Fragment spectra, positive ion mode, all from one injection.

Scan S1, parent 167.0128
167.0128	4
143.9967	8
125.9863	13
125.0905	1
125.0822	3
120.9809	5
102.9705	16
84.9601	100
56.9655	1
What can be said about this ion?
Reads as inorganic or metal-containing ion. Elutes at 8.6 min.

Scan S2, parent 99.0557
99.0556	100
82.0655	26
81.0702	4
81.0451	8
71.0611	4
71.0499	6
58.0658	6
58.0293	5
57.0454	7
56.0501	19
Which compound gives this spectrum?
Likely formula C4H6N2O ([M+H]+, ion C4H7N2O+). Elutes at 8.7 min.

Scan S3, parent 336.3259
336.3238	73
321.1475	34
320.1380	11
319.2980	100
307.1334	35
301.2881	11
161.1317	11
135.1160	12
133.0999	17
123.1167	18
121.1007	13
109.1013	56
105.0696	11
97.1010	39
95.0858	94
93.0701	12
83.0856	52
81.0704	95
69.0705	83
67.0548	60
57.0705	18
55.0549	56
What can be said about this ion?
Ion formula C22H42NO+; adduct and structure open. Elutes at 8.9 min.
Assigned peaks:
  336.3238 precursor
  301.2881 C22H37+
  123.1167 C9H15+
  121.1007 C9H13+
  109.1013 C8H13+
  105.0696 C8H9+
  97.1010 C7H13+
  95.0858 C7H11+
  93.0701 C7H9+
  83.0856 C6H11+
  81.0704 C6H9+
  69.0705 C5H9+
  67.0548 C5H7+
  57.0705 C4H9+
  55.0549 C4H7+

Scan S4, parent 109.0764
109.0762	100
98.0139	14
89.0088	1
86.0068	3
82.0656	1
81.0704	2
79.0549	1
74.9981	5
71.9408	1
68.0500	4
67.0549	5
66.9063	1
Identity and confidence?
Ion formula C6H9N2+; adduct and structure open. Elutes at 8.8 min.

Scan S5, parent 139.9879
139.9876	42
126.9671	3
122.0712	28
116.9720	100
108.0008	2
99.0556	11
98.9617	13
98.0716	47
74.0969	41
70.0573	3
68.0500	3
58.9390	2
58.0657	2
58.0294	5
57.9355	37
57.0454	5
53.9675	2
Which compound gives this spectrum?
No annotation. Elutes at 8.9 min.

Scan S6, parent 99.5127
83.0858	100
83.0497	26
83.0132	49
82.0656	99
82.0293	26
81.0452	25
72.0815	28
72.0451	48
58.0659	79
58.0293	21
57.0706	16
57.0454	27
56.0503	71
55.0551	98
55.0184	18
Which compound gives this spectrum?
No confident match or formula. Elutes at 8.7 min.

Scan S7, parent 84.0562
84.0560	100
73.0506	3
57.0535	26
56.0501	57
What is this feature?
Likely formula C3H5N3 ([M+H]+, ion C3H6N3+). Elutes at 8.8 min.

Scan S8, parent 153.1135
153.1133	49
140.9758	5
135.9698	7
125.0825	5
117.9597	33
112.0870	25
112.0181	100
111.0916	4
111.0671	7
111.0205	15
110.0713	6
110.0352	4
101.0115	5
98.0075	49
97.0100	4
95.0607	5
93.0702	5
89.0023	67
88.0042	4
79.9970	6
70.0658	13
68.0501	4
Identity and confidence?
Ion formula probably C7H13N4+. Much of the strong signal is not assigned to this ion. Elutes at 8.9 min.

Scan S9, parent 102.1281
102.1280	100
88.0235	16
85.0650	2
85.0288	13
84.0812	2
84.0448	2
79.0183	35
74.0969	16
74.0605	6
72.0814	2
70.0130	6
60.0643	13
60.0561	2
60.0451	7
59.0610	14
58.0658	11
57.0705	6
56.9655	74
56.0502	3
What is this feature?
Ion formula probably C6H16N+. Much of the strong signal is not assigned to this ion. Elutes at 8.9 min.

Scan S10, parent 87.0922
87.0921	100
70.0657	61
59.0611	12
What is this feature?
Likely formula C4H10N2 ([M+H]+, ion C4H11N2+). Elutes at 8.8 min.
Assigned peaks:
  87.0921 precursor
  70.0657 C4H8N+
  59.0611 C2H7N2+

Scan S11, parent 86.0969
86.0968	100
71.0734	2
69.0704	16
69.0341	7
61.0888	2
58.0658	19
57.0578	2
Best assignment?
Likely formula C5H11N ([M+H]+, ion C5H12N+). Elutes at 8.8 min.
Ranked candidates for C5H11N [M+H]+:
  0.18 2-ethyl-3-methylaziridine, CCC1NC1C
  0.13 2-ethyl-2-methylaziridine, CCC1(C)CN1
  0.12 Piperidine, C1CCNCC1
  0.09 3-methylbut-3-en-2-amine, C=C(C)C(C)N
  0.08 3-methylbut-1-en-1-amine, CC(C)C=CN
  0.40 none of these
Assigned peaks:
  86.0968 precursor
  69.0704 C5H9+
  58.0658 C3H8N+

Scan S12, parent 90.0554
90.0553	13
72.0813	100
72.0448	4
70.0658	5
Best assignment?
Ion formula C3H8NO2+; adduct and structure open. Much of the strong signal is not assigned to this ion. Elutes at 8.8 min.

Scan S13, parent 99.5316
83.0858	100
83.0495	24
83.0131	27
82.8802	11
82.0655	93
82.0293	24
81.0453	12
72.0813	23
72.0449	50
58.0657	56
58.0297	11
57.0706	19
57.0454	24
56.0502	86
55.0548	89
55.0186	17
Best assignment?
Not annotated. Elutes at 8.8 min.

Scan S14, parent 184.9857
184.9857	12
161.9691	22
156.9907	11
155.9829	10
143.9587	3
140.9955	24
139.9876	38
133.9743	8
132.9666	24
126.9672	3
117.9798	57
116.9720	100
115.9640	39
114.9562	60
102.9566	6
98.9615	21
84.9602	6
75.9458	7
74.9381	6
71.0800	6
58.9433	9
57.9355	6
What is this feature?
Reads as inorganic or metal-containing ion. Elutes at 8.7 min.

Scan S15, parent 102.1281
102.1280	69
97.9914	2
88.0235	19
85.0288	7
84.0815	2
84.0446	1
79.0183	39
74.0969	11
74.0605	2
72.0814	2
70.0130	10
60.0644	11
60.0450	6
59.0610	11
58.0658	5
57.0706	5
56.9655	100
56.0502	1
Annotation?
Ion formula C6H16N+; adduct and structure open. This scan alone may not settle the call. Much of the strong signal is not assigned to this ion. Elutes at 8.7 min.

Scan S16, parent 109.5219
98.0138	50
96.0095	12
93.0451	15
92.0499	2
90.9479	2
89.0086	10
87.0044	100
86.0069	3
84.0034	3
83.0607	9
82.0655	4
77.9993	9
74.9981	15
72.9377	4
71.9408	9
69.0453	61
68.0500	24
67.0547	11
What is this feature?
Unknown. Elutes at 8.7 min.

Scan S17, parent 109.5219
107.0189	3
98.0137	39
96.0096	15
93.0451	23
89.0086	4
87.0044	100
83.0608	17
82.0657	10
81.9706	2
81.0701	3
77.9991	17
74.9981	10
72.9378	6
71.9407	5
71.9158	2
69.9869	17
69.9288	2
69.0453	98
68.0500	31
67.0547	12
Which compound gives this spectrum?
Not annotated. Elutes at 8.9 min.

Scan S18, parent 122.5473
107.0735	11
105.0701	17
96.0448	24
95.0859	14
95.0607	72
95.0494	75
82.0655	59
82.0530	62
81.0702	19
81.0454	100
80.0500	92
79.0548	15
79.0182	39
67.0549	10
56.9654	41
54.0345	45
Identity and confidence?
No confident match or formula. Elutes at 8.9 min.

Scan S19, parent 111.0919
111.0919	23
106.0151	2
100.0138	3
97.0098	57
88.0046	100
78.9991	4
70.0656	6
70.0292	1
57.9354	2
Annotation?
Ion formula C6H11N2+; adduct and structure open. This scan alone may not settle the call. Much of the strong signal is not assigned to this ion. Elutes at 8.7 min.

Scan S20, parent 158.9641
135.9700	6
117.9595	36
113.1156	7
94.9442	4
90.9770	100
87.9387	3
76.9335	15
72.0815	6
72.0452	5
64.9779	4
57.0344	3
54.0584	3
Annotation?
Reads as inorganic or metal-containing ion. Elutes at 8.8 min.

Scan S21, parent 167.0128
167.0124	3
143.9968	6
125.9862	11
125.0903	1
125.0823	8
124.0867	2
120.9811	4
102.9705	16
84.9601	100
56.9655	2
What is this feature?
Reads as inorganic or metal-containing ion. Elutes at 8.8 min.

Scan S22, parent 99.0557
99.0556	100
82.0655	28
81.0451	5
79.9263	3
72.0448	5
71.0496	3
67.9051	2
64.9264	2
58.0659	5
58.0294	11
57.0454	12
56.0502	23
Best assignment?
Ion formula C4H7N2O+; adduct and structure open. Elutes at 8.9 min.
Assigned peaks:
  99.0556 precursor
  81.0451 C4H5N2+
  72.0448 C3H6NO+
  58.0294 C2H4NO+
  57.0454 C2H5N2+
  56.0502 C3H6N+

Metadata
MS platform: Q Exactive Plus
Extract: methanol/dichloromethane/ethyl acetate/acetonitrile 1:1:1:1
State: AL
Setting: city: Ardmore
Material: backyard soil
Method: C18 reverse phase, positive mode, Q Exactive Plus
Data set: Universtiy of Oklahoma USA soils 2019
MassIVE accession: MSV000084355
